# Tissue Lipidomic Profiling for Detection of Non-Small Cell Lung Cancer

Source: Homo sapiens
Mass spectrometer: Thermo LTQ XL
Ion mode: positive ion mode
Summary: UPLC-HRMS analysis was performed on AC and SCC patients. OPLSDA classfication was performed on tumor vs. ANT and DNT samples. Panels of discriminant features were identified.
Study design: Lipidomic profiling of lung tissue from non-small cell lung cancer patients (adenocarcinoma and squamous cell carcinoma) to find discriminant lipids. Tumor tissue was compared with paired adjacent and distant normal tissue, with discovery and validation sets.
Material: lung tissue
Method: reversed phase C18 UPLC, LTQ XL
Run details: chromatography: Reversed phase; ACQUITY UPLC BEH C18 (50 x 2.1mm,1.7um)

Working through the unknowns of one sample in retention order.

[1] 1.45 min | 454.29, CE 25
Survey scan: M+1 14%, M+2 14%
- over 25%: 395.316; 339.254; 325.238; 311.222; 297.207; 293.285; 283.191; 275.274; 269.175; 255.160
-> Not annotated.

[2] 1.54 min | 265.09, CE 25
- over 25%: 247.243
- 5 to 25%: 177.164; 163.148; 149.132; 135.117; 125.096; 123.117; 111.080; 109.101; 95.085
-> Unknown.

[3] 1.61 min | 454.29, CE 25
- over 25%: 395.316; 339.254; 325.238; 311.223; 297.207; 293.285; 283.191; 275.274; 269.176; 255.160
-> Unassigned. The spectrum may be mixed.
